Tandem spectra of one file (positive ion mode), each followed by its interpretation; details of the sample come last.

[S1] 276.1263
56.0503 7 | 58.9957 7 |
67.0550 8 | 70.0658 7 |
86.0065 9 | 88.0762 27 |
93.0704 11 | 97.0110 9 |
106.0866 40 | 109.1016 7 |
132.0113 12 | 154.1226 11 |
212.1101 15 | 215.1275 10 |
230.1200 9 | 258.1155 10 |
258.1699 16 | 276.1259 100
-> [M+H]+ of C12H21NO4S; best candidate, uncertain: 2-(7-carboxyheptyl)-1,3-thiazolidine-4-carboxylic acid, O=C(O)CCCCCCCC1NC(C(=O)O)CS1. Retention time: 315 s.
Fragment ions: m/z 56.0503 C3H6N+; m/z 58.9957 C2H3S+; m/z 67.0550 C5H7+; m/z 70.0658 C4H8N+; m/z 86.0065 C3H4NS+; m/z 88.0762 C4H10NO+; m/z 93.0704 C7H9+; m/z 97.0110 C5H5S+; m/z 106.0866 C4H12NO2+; m/z 109.1016 C8H13+; m/z 132.0113 C4H6NO2S+; m/z 154.1226 C9H16NO+; m/z 212.1101 C11H18NOS+ loss of CH2O2 + H2O; m/z 215.1275 C11H19O4+ loss of CH3NS; m/z 276.1259 precursor
Possible structures for C12H21NO4S [M+H]+ (probability): 2-(7-carboxyheptyl)-1,3-thiazolidine-4-carboxylic acid, O=C(O)CCCCCCCC1NC(C(=O)O)CS1, p=66%; not listed, p=34%

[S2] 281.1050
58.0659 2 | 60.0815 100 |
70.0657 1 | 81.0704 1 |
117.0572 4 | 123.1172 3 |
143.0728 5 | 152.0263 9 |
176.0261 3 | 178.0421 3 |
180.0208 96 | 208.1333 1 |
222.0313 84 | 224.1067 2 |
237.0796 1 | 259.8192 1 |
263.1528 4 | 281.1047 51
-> Ion C14H18ClN2O2+, likely [M]+ of C14H18ClN2O2; structure open. Retention time: 317 s.
Fragment ions: m/z 60.0815 C3H10N+; m/z 152.0263 C8H7ClN+; m/z 180.0208 C9H7ClNO+; m/z 222.0313 C11H9ClNO2+ loss of C3H9N; m/z 281.1047 precursor
Possible structures for C14H18ClN2O2 [M]+ (probability): C[N+](C)(C)C(Cc1c[nH]c2ccc(Cl)cc12)C(=O)O (in silico), p=7%; C[N+](C)(C)C(Cc1c[nH]c2c(Cl)cccc12)C(=O)O (in silico), p=5%; not listed, p=88%

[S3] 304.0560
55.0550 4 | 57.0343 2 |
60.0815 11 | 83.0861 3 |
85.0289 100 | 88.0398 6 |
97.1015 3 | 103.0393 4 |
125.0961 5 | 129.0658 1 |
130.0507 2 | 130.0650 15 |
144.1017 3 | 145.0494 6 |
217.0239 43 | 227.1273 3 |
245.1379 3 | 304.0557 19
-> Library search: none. No confident formula. Low-mass fragments fit 130.0650 C9H8N+, 88.0398 C3H6NO2+, 85.0289 C4H5O2+. Possible markers: 85.0289 (the acylcarnitine marker). Retention time: 317 s.

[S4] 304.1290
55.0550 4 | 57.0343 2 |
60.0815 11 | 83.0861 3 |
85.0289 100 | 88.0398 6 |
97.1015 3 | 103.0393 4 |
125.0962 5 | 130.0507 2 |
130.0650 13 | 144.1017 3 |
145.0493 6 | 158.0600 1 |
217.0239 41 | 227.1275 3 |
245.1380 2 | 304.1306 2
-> [M+H]+ of C15H17N3O4; best candidate, uncertain: indol-3-ylacetylglutamine, NC(=O)CCC(NC(=O)Cc1c[nH]c2ccccc12)C(=O)O. Retention time: 317 s.
Fragment ions: m/z 60.0815 C3H10N+; m/z 85.0289 C4H5O2+; m/z 88.0398 C3H6NO2+; m/z 125.0962 C8H13O+; m/z 130.0650 C9H8N+; m/z 145.0493 C6H9O4+; m/z 304.1306 precursor
Possible structures for C15H17N3O4 [M+H]+ (probability): indol-3-ylacetylglutamine, NC(=O)CCC(NC(=O)Cc1c[nH]c2ccccc12)C(=O)O, p=57%; not listed, p=43%

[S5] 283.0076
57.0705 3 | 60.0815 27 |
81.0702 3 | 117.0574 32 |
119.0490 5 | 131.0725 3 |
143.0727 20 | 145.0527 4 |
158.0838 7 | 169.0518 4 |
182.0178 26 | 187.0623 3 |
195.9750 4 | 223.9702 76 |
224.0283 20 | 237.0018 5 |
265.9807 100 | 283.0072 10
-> Ion C11H12BrN2O2+, likely [M+H]+ of C11H11BrN2O2; structure open. Retention time: 318 s.

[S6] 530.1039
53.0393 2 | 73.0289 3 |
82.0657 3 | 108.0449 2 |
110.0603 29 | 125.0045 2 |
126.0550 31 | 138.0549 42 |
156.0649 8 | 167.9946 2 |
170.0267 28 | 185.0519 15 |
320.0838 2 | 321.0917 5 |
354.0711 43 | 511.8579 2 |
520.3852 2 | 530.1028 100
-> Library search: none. No confident formula. Low-mass fragments fit 138.0549 C7H8NO2+, 126.0550 C6H8NO2+, 110.0603 C6H8NO+, 82.0657 C5H8N+, 73.0289 C3H5O2+. Retention time: 318 s.

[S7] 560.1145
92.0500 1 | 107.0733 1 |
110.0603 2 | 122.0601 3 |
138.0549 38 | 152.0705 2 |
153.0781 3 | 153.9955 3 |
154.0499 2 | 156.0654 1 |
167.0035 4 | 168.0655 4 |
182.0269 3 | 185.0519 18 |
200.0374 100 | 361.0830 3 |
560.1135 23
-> Tentative composition C22H24F2N3O10S+. Retention time: 319 s.
Fragment ions: m/z 138.0549 C7H8NO2+; m/z 560.1135 precursor

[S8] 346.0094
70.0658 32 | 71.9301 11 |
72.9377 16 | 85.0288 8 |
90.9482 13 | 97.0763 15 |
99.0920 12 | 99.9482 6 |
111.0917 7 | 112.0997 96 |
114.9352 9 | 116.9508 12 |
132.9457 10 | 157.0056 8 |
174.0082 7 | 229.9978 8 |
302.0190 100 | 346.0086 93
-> Reads as iron adduct ion (FeC10H14N2O8+). Retention time: 319 s.

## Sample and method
Source: Homo sapiens
Study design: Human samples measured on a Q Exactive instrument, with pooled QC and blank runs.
Method: Q Exactive
Data set: data grenoble-08-06-2020-blabla
Keywords: chu
Accession: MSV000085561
